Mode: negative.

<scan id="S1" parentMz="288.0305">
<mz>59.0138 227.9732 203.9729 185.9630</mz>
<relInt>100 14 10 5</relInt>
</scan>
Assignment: Tentative formulas, best first: C7H15NO7PS- (87% of fragment height). The spectrum may be mixed. Elutes at 1138 s. CE 30.

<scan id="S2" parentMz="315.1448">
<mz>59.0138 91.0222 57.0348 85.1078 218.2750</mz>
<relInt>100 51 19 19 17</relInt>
<ion>"C2H3O2-" "" "C3H5O-" "" ""</ion>
</scan>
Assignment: Ion formula C15H23O7-; adduct and structure open. A better scan would help confirm this. Elutes at 1138 s. CE 30.

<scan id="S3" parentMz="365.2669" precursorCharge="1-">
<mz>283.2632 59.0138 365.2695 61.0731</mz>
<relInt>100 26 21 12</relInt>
<ion>"C18H35O2- loss of C2H3NaO2" "C2H3O2-" "precursor" ""</ion>
</scan>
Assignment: Tentative composition C20H38NaO4-. Another ion of the same compound would help confirm this. Elutes at 1138 s. CE 30.

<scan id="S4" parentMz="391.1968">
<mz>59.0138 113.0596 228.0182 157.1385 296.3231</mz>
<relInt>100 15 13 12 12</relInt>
<ion>"C2H3O2-" "" "" "" ""</ion>
</scan>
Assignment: Tentative composition C18H31O9-. The spectrum may be mixed. Elutes at 1137 s. CE 30.

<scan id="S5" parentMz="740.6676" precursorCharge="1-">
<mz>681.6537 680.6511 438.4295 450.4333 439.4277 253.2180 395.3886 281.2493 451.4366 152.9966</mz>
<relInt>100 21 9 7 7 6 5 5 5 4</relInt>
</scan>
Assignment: Tentative composition C45H88NO6-. What was isolated is the M+2 isotope of that ion. Elutes at 1138 s. CE 30.

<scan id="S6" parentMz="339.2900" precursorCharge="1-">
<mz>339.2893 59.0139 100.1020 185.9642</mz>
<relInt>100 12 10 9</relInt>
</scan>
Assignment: Tentative composition C21H39O3-. A better scan would help confirm this. The spectrum may be mixed. Elutes at 1137 s. CE 30.

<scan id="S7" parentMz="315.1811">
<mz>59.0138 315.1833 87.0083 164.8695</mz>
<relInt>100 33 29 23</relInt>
<ion>"C2H3O2-" "precursor" "C3H3O3-" ""</ion>
</scan>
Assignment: Tentative composition C16H27O6-. The spectrum may be mixed. Elutes at 1137 s. CE 30.

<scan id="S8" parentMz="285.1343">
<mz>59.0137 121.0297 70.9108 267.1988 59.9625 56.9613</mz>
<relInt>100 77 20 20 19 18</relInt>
<ion>"C2H3O2-" "C7H5O2- loss of C7H16O4" "" "" "" ""</ion>
</scan>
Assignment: Tentative composition C14H21O6-. The spectrum may be mixed. Elutes at 1138 s. CE 30.

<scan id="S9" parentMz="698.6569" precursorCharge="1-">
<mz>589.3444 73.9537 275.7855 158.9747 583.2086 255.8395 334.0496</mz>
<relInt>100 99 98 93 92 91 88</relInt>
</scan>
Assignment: Tentative composition C43H86NO5-. What was isolated is the M+2 isotope of that ion. Elutes at 1137 s. CE 30.

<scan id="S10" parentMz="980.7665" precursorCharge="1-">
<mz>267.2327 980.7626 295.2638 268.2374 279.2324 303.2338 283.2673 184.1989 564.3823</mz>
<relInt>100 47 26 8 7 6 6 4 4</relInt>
<ion>"C17H31O2-" "precursor" "C19H35O2-" "" "C18H31O2-" "C20H31O2-" "" "" "C32H55NO5P-"</ion>
</scan>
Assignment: Likely formula C57H108NO9P ([M-H]-, ion C57H107NO9P-). A better scan would help confirm this. Elutes at 1137 s. CE 30.

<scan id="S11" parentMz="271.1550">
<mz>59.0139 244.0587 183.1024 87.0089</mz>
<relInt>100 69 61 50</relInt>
<ion>"C2H3O2-" "" "C10H15O3- loss of C4H8O2" "C3H3O3- loss of C11H20O2"</ion>
</scan>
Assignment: Tentative composition C14H23O5-. The spectrum may be mixed. Elutes at 1137 s. CE 30.

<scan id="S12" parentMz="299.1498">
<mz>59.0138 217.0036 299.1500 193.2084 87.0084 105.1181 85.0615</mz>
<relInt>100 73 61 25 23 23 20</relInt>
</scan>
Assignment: Ion formula C15H23O6-; adduct and structure open. Another ion of the same compound would help confirm this. The spectrum may be mixed. Elutes at 1137 s. CE 30.

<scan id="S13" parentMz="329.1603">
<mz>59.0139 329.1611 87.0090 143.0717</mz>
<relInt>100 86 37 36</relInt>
<ion>"C2H3O2-" "precursor" "C3H3O3-" "C7H11O3- loss of C9H14O4"</ion>
</scan>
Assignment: Tentative composition C16H25O7-. A better scan would help confirm this. The spectrum may be mixed. Elutes at 1137 s. CE 30.

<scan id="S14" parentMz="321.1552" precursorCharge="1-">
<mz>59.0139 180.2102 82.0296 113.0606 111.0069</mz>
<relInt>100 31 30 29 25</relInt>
<ion>"C2H3O2-" "" "" "C6H9O2-" ""</ion>
</scan>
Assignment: Tentative composition C14H25O8-. Elutes at 1138 s. CE 30.

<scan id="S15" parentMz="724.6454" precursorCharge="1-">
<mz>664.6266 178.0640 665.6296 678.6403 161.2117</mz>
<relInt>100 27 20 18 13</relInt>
<ion>"C42H82NO4- loss of C2H4O2" "C10H10O3-•" "" "C43H84NO4- loss of CH2O2" ""</ion>
</scan>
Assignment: Tentative composition C44H86NO6-. Elutes at 1137 s. CE 30.

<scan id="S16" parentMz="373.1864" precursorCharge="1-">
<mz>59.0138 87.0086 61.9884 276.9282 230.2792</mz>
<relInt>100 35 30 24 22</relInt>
<ion>"C2H3O2-" "C3H3O3-" "" "" ""</ion>
</scan>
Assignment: Tentative composition C18H29O8-. Elutes at 1138 s. CE 30.

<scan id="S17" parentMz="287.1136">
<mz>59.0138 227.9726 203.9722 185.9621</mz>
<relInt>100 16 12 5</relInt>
<ion>"C2H3O2-" "" "" ""</ion>
</scan>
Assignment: Tentative composition C13H19O7-. The spectrum may be mixed. Elutes at 1138 s. CE 30.

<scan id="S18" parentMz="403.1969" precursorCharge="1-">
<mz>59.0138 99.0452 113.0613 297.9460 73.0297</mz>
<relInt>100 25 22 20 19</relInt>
<ion>"C2H3O2-" "C5H7O2-" "C6H9O2-" "" "C3H5O2-"</ion>
</scan>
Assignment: Tentative composition C19H31O9-. The spectrum may be mixed. Elutes at 1137 s. CE 30.

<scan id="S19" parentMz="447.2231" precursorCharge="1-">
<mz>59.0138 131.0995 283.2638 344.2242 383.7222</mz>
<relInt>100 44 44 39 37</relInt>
<ion>"C2H3O2-" "" "" "" ""</ion>
</scan>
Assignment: Ion formula C21H35O10-; adduct and structure open. A better scan would help confirm this. Elutes at 1137 s. CE 30.

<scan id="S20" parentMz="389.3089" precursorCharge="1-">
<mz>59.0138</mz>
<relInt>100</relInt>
<ion>"C2H3O2-"</ion>
</scan>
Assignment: Tentative composition C22H45O3S-. A better scan would help confirm this. Elutes at 1138 s. CE 30.

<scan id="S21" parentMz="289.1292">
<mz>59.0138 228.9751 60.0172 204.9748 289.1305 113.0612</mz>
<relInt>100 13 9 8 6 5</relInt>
<ion>"C2H3O2-" "" "" "" "precursor" "C6H9O2- loss of C7H12O5"</ion>
</scan>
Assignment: Tentative composition C13H21O7-. A better scan would help confirm this. The spectrum may be mixed. Elutes at 1138 s. CE 30.

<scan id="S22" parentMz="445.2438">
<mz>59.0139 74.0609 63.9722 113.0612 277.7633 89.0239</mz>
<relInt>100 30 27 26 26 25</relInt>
<ion>"C2H3O2-" "" "" "C6H9O2-" "" "C3H5O3-"</ion>
</scan>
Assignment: Tentative composition C22H37O9-. A better scan would help confirm this. The spectrum may be mixed. Elutes at 1137 s. CE 30.

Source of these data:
Sample origin: Caenorhabditis elegans
Instrument: Thermo Orbitrap ID-X Tribrid
Sample metadata: method: negative mode lipidomics, C18; medium: NGM plates with OP50, 51 mM NaCl; genotype: osm-8(dr170) ptr-23(dr180) double mutant; time: day 1 adult; material: whole worms (day 1 adults); sample source: C.Elegans tissue
Study: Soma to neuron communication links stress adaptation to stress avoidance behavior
